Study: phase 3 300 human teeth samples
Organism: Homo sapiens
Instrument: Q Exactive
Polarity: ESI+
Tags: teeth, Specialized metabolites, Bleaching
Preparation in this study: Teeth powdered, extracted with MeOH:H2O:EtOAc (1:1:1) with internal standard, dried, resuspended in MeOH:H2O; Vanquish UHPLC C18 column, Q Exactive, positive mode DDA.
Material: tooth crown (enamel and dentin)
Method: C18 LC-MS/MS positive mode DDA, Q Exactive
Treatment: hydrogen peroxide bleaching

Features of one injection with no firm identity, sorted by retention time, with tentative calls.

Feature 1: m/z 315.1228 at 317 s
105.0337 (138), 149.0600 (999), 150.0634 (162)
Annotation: Likely Diethylene glycol dibenzoate, O=C(OCCOCCOC(=O)c1ccccc1)c1ccccc1 (C18H18O5, [M+H]+). (p = 0.84).
Peak assignments: 105.0337 C7H5O+ benzoyl; 149.0600 C9H9O2+ (piece *CCOC(=O)c1ccccc1)
Structure candidates for C18H18O5 [M+H]+, most likely first: Diethylene glycol dibenzoate, O=C(OCCOCCOC(=O)c1ccccc1)c1ccccc1 0.84; something else 0.16

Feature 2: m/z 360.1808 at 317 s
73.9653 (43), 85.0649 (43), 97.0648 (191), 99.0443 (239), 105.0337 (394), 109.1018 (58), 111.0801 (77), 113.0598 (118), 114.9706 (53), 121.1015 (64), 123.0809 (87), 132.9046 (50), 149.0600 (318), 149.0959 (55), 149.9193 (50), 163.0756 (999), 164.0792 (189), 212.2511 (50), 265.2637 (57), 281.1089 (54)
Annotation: Likely Di(propylene glycol) dibenzoate, CC(COCC(C)OC(=O)c1ccccc1)OC(=O)c1ccccc1 or a close isomer (C20H22O5, [M+NH4]+). Class: Benzene and substituted derivatives. (p = 0.74).
Peak assignments: 85.0649 C5H9O+; 97.0648 C6H9O+; 99.0443 C5H7O2+; 105.0337 C7H5O+; 109.1018 C8H13+; 111.0801 C7H11O+; 113.0598 C6H9O2+; 121.1015 C9H13+; 123.0809 C8H11O+; 149.0600 C9H9O2+; 149.0959 C10H13O+; 163.0756 C10H11O2+
Structure candidates for C20H22O5 [M+NH4]+, most likely first: Di(propylene glycol) dibenzoate, CC(COCC(C)OC(=O)c1ccccc1)OC(=O)c1ccccc1 0.29; 2-(2-benzoyloxypropoxy)propyl benzoate, CC(COC(=O)c1ccccc1)OCC(C)OC(=O)c1ccccc1 0.11; 2-(1-benzoyloxypropan-2-yloxy)propyl benzoate, CC(COC(=O)c1ccccc1)OC(C)COC(=O)c1ccccc1 0.04; 3-(3-benzoyloxypropoxy)propyl benzoate, O=C(OCCCOCCCOC(=O)c1ccccc1)c1ccccc1 0.04; something else 0.52

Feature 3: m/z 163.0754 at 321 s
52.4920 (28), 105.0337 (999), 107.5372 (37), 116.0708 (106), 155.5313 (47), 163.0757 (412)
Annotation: Likely formula C10H10O2 ([M+H]+, ion C10H11O2+). A better scan would help confirm this. (p = 0.81).
Peak assignments: 105.0337 C7H5O+ (C3H6O lost); 163.0757 C10H11O2+ (precursor)
Structure candidates for C10H10O2 [M+H]+, most likely first: Allyl benzoate, C=CCOC(=O)c1ccccc1 0.23; 1-hexa-1,3,5-triynoxybutan-2-ol, C#CC#CC#COCC(O)CC 0.09; Benzoylacetone, CC(=O)CC(=O)c1ccccc1 0.06; something else 0.62

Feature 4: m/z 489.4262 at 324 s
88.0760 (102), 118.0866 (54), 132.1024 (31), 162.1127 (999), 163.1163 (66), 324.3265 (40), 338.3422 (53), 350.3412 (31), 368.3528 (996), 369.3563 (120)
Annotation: Ranked ion formulas (unconfirmed): C27H57N2O5+ 0.79. Assuming C27H57N2O5+: fragments: 368.3528 C23H46NO2+, 338.3422 C22H44NO+, 324.3265 C21H42NO+, 162.1127 C7H16NO3+, 118.0866 C5H12NO2+, 88.0760 C4H10NO+.

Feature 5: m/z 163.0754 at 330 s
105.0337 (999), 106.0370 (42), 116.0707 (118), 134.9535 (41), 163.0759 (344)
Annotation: Likely formula C10H10O2 ([M+H]+, ion C10H11O2+). (p = 0.84).
Peak assignments: 105.0337 C7H5O+ (C3H6O lost); 163.0759 C10H11O2+ (precursor)
Structure candidates for C10H10O2 [M+H]+, most likely first: Allyl benzoate, C=CCOC(=O)c1ccccc1 0.25; Benzoylacetone, CC(=O)CC(=O)c1ccccc1 0.10; 1-(7-methoxycyclohepta-1,3,4,6-tetraen-1-yl)ethanone, COC1=CC=C=CC=C1C(C)=O 0.09; something else 0.56

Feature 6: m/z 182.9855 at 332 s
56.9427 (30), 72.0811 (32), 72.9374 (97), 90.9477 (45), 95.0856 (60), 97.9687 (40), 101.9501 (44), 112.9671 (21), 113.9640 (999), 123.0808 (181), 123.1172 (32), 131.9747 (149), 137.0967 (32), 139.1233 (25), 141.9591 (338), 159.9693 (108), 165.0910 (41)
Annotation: Reads as inorganic or metal-containing ion. (p = 0.80)

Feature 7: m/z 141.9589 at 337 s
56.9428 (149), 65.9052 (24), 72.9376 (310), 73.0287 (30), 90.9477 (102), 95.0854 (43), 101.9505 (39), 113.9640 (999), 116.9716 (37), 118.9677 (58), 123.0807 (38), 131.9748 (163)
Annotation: Reads as inorganic or metal-containing ion. (p = 0.80)

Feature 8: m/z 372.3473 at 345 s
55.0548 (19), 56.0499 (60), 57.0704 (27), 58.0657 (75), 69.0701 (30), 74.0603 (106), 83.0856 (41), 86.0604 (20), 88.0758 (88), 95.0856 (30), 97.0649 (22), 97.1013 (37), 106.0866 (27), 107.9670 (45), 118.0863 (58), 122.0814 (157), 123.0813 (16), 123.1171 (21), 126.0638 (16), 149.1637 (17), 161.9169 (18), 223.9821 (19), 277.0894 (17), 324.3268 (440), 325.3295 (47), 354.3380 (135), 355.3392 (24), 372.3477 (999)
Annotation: [M+H]+ of C22H45NO3; a weak lead is N,N-bis(2-hydroxyethyl)octadec-9-en-1-amine oxide, CCCCCCCCC=CCCCCCCCC[N+]([O-])(CCO)CCO or something close to it. (p = 0.54).
Peak assignments: 55.0548 C4H7+; 56.0499 C3H6N+; 57.0704 C4H9+; 58.0657 C3H8N+; 69.0701 C5H9+; 74.0603 C3H8NO+; 83.0856 C6H11+; 86.0604 C4H8NO+; 88.0758 C4H10NO+; 95.0856 C7H11+; 97.0649 C6H9O+; 97.1013 C7H13+; 106.0866 C4H12NO2+; 118.0863 C5H12NO2+; 122.0814 C4H12NO3+; 123.1171 C9H15+; 324.3268 C21H42NO+ (CH4O2 lost); 354.3380 C22H44NO2+ (H2O lost); 372.3477 C22H46NO3+ (precursor)
Structure candidates for C22H45NO3 [M+H]+, most likely first: N,N-bis(2-hydroxyethyl)octadec-9-en-1-amine oxide, CCCCCCCCC=CCCCCCCCC[N+]([O-])(CCO)CCO 0.54; something else 0.46
